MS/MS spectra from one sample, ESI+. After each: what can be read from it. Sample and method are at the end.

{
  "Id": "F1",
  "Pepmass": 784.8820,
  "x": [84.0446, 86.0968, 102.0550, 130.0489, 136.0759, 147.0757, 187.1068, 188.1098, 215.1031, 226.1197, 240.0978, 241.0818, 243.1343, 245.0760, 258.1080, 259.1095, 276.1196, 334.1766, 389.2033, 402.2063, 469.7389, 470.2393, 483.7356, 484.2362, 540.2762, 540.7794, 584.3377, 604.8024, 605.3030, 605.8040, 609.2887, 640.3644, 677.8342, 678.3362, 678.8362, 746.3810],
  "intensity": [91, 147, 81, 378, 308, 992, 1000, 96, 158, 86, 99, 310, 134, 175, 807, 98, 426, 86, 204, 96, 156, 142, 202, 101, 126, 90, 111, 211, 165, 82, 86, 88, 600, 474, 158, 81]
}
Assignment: Fragments with one fitting formula: 147.0757 C5H11N2O3+, 136.0759 C8H10NO+, 130.0489 C5H8NO3+, 102.0550 C4H8NO2+, 86.0968 C5H12N+, 84.0446 C4H6NO+. tR 244 s.

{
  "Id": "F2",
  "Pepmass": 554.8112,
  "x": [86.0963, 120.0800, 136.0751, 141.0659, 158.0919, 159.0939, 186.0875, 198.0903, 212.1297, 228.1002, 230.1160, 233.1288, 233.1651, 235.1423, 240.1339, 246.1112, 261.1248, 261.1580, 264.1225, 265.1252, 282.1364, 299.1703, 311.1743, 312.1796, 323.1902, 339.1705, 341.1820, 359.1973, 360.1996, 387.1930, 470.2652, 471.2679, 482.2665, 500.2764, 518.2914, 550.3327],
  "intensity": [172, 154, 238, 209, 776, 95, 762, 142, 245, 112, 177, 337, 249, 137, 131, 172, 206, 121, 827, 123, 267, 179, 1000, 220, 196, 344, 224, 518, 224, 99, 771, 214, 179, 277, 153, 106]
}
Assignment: Fragments with one fitting formula: 158.0919 C6H12N3O2+, 120.0800 C8H10N+, 86.0963 C5H12N+. tR 253 s.

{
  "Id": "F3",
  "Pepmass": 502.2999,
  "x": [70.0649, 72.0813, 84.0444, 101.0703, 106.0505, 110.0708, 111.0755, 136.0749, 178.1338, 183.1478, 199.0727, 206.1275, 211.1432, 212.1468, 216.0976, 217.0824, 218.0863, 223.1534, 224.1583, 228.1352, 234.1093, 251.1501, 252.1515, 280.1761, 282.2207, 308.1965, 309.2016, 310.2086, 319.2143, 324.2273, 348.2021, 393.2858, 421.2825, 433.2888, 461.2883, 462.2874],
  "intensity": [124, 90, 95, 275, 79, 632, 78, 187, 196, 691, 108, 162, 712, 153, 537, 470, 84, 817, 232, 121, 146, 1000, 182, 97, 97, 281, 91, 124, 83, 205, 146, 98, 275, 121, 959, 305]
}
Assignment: Fragments with one fitting formula: 110.0708 C5H8N3+, 106.0505 C3H8NO3+, 101.0703 C4H9N2O+, 84.0444 C4H6NO+, 72.0813 C4H10N+, 70.0649 C4H8N+. tR 250 s.

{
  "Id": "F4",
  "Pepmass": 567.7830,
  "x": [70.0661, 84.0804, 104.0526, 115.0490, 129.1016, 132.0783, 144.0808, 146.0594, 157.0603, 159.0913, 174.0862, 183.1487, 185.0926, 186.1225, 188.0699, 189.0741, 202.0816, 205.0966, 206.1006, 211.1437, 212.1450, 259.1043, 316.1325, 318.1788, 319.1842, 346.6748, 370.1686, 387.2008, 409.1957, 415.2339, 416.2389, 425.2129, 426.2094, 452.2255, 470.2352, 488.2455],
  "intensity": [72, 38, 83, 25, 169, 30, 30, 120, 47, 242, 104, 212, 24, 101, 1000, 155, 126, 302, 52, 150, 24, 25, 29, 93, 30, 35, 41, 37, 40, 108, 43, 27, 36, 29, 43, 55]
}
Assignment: Fragments with one fitting formula: 174.0862 C6H12N3O3+, 159.0913 C10H11N2+. tR 243 s.

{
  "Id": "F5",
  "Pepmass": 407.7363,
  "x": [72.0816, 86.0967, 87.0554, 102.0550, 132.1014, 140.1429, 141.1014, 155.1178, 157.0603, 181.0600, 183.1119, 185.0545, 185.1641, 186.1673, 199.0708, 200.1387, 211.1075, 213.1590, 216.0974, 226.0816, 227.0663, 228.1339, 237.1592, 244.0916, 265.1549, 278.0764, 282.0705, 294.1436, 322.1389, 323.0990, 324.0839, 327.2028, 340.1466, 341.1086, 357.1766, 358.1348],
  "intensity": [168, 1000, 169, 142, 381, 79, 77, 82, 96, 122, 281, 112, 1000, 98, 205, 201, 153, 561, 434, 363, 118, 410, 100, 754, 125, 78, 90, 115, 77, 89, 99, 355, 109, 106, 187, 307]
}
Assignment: Fragments with one fitting formula: 157.0603 C6H9N2O3+, 155.1178 C8H15N2O+, 140.1429 C9H18N+, 102.0550 C4H8NO2+, 87.0554 C3H7N2O+, 86.0967 C5H12N+, 72.0816 C4H10N+. tR 243 s.

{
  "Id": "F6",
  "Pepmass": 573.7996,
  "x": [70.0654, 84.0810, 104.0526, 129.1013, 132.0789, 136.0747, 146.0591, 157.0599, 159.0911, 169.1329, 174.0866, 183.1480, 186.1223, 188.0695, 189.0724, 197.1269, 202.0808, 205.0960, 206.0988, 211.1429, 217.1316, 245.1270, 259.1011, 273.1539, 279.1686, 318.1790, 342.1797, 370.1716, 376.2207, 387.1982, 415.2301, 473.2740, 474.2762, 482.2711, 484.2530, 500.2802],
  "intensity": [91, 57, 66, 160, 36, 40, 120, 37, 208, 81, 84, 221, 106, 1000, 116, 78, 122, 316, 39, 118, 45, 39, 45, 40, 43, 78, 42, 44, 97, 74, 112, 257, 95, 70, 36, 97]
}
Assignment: Fragments with one fitting formula: 174.0866 C6H12N3O3+, 159.0911 C10H11N2+, 84.0810 C5H10N+, 70.0654 C4H8N+. tR 260 s.

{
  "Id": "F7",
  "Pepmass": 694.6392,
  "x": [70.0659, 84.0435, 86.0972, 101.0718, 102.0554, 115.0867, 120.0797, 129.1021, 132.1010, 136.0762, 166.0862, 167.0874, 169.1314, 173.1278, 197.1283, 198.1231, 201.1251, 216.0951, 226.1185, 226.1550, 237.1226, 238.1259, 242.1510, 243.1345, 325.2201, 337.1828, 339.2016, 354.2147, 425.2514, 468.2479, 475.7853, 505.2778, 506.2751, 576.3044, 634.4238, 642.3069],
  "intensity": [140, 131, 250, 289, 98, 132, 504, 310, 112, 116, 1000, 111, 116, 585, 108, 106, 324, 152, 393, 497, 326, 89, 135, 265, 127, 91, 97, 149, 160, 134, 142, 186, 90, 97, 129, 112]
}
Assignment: Fragments with one fitting formula: 136.0762 C8H10NO+, 129.1021 C6H13N2O+, 120.0797 C8H10N+, 115.0867 C5H11N2O+, 102.0554 C4H8NO2+, 86.0972 C5H12N+, 84.0435 C4H6NO+, 70.0659 C4H8N+. tR 246 s.

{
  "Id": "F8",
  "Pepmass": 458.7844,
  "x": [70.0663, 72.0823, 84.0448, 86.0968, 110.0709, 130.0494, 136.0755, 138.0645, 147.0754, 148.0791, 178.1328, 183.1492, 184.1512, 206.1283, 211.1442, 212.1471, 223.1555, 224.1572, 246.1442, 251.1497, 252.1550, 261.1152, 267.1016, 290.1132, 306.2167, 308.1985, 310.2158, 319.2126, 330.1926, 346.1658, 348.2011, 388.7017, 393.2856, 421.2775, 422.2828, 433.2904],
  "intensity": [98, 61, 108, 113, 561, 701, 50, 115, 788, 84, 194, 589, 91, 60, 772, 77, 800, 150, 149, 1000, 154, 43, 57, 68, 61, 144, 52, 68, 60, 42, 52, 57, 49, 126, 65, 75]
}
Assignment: Fragments with one fitting formula: 147.0754 C5H11N2O3+, 130.0494 C5H8NO3+, 110.0709 C5H8N3+, 86.0968 C5H12N+, 84.0448 C4H6NO+. tR 253 s.

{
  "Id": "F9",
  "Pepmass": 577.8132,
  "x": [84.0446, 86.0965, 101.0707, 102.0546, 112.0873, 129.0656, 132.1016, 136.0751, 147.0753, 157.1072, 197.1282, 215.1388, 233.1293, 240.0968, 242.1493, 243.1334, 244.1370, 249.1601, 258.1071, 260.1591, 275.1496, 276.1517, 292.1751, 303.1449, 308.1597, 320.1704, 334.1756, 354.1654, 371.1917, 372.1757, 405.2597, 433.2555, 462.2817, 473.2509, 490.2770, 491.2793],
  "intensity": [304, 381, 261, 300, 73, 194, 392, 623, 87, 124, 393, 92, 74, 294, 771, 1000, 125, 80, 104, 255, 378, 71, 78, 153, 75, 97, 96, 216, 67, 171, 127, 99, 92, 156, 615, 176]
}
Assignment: Fragments with one fitting formula: 157.1072 C6H13N4O+, 147.0753 C5H11N2O3+, 129.0656 C5H9N2O2+, 102.0546 C4H8NO2+, 101.0707 C4H9N2O+, 86.0965 C5H12N+, 84.0446 C4H6NO+. tR 249 s.

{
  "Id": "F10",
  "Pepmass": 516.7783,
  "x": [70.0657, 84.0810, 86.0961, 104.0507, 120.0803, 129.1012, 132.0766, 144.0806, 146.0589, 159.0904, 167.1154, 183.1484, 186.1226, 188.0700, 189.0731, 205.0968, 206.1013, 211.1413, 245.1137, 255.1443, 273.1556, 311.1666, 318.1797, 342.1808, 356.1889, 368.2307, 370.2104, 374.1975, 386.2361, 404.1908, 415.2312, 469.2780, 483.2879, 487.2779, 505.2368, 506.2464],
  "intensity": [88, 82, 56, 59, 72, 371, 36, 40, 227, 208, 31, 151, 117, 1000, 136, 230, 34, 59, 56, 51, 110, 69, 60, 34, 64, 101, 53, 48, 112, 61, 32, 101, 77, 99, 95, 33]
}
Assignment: Fragments with one fitting formula: 159.0904 C10H11N2+, 120.0803 C8H10N+, 86.0961 C5H12N+, 84.0810 C5H10N+, 70.0657 C4H8N+. tR 261 s.

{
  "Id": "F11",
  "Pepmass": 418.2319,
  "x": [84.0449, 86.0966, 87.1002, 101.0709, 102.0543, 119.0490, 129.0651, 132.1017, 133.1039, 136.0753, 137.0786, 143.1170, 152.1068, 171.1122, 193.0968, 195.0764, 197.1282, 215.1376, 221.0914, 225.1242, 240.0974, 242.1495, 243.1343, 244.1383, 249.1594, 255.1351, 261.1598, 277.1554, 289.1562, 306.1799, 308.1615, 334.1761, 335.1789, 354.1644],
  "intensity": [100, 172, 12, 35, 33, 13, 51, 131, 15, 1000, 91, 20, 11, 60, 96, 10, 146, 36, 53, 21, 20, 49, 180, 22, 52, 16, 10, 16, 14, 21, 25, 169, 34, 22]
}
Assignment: Fragments with one fitting formula: 129.0651 C5H9N2O2+, 86.0966 C5H12N+, 84.0449 C4H6NO+. tR 254 s.

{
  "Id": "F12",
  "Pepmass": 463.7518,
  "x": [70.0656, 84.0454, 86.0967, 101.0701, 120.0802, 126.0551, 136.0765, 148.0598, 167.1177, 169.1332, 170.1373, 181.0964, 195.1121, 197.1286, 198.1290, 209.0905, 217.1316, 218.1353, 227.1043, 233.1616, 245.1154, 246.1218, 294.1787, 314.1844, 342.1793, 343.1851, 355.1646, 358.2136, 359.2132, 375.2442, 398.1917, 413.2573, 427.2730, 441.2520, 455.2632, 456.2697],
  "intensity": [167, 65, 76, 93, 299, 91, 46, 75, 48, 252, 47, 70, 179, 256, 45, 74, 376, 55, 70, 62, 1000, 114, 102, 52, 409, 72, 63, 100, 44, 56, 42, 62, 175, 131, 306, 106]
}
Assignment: Fragments with one fitting formula: 126.0551 C6H8NO2+, 120.0802 C8H10N+, 101.0701 C4H9N2O+, 86.0967 C5H12N+, 70.0656 C4H8N+. tR 249 s.

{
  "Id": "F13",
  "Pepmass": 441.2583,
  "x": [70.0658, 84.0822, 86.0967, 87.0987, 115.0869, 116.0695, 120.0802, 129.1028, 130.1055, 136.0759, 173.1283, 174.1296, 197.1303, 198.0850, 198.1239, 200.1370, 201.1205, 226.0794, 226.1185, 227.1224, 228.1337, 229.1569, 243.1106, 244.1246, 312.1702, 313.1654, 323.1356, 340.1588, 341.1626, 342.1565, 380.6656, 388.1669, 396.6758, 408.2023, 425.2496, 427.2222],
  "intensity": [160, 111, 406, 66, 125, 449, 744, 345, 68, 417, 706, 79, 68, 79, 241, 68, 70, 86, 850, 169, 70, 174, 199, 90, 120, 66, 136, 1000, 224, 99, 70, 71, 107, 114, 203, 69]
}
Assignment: Fragments with one fitting formula: 136.0759 C8H10NO+, 129.1028 C6H13N2O+, 120.0802 C8H10N+, 116.0695 C5H10NO2+, 115.0869 C5H11N2O+, 86.0967 C5H12N+, 70.0658 C4H8N+. tR 256 s.

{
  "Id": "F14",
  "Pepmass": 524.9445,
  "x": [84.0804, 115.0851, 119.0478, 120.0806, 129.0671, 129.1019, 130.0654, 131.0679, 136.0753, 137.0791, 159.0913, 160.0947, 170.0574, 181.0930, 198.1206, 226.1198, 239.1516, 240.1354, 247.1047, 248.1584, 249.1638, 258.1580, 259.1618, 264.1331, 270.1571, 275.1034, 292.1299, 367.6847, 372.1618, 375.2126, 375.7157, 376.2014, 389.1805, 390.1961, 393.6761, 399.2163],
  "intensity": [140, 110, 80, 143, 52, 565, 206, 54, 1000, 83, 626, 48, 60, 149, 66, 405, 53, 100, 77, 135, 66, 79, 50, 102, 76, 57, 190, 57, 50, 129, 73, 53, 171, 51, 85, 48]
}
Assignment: Fragments with one fitting formula: 159.0913 C10H11N2+, 130.0654 C9H8N+, 120.0806 C8H10N+, 84.0804 C5H10N+. tR 246 s.

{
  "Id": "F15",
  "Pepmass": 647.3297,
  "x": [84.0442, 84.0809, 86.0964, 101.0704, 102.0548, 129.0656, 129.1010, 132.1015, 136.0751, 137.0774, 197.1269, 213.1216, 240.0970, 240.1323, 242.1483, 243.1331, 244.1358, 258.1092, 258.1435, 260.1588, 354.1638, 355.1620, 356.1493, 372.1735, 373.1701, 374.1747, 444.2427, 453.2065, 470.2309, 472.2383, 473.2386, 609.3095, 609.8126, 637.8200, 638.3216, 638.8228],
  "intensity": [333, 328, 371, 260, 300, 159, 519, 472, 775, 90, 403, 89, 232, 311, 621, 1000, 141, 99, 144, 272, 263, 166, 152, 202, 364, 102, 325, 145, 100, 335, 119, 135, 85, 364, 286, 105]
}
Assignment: Fragments with one fitting formula: 129.0656 C5H9N2O2+, 102.0548 C4H8NO2+, 101.0704 C4H9N2O+, 86.0964 C5H12N+, 84.0809 C5H10N+, 84.0442 C4H6NO+. tR 260 s.

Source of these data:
Source given for the study: food fermentation metagenome
MS platform: maXis
Study design: Untargeted metabolomics of a wide range of commercial cheeses from the Global FoodOmics project, extracted with ethanol. The design compares cheese types and styles, with blanks and standards as controls.
Preparation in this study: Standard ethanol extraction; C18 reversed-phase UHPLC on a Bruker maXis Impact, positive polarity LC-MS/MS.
Method: C18 RP-UHPLC, positive, maXis Impact
Material: feta cheese
Food category: Cheese_blend_of_milks_semi_hard_or_soft
Extract: ethanol
Dataset: GFOP - Food - Plate7 cheese
Accession: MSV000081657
